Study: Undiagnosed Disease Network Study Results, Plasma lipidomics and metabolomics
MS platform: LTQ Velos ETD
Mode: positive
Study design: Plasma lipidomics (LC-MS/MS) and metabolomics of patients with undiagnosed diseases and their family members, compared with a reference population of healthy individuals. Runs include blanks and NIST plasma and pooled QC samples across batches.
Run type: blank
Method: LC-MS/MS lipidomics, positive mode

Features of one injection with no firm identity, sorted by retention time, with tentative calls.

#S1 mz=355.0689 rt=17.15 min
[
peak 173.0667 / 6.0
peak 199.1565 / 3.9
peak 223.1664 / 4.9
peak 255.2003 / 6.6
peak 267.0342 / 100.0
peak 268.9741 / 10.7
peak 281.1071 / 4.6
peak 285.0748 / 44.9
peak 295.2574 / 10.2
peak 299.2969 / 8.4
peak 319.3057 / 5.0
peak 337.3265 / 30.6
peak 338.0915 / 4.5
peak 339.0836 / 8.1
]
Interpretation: Reads as siloxane background ion. A better scan would help confirm this.

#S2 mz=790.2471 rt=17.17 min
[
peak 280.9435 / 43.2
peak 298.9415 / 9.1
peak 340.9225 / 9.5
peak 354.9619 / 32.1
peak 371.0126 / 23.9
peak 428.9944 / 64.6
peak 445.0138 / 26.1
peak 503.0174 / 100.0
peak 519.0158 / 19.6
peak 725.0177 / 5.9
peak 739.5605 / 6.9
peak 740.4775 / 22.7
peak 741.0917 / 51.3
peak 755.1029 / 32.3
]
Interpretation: Reads as siloxane background ion. A better scan would help confirm this.

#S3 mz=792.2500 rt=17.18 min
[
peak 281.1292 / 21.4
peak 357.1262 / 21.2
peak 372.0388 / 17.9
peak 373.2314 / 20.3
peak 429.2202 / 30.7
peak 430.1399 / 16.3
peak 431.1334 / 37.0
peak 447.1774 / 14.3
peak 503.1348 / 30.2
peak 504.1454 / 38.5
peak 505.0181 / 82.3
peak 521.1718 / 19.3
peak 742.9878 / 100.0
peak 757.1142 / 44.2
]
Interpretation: Reads as siloxane background ion. A better scan would help confirm this.

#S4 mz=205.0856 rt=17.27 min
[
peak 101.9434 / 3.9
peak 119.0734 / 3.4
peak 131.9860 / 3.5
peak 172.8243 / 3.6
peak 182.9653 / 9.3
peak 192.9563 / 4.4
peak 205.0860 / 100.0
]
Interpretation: Best ion formula, uncertain: C12H13O3+. A better scan would help confirm this.

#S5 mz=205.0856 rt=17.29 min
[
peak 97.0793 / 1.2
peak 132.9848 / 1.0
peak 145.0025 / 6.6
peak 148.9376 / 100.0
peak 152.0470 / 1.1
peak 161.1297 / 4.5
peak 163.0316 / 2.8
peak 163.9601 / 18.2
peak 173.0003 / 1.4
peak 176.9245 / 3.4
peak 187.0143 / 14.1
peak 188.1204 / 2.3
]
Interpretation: Best ion formula, uncertain: C12H13O3+. A better scan would help confirm this. Some main peaks are unassigned, so the spectrum may be mixed.

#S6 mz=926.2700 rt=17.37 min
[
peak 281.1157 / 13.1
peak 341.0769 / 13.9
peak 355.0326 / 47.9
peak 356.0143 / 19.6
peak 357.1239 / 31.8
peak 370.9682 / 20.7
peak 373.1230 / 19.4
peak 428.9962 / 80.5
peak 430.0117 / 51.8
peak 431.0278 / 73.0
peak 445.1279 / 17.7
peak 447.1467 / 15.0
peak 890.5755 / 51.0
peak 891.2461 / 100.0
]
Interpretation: Reads as siloxane background ion. A better scan would help confirm this.

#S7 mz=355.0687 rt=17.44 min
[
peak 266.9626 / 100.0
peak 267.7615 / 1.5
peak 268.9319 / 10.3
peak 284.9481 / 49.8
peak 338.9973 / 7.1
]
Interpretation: Reads as inorganic or metal-containing ion.

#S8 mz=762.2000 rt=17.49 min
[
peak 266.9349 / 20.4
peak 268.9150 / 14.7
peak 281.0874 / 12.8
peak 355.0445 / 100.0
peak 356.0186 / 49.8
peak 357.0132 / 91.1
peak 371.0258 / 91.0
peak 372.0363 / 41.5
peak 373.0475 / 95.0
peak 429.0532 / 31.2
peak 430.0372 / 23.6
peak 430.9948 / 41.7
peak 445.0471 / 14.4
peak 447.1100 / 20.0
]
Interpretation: Reads as siloxane background ion. A better scan would help confirm this.
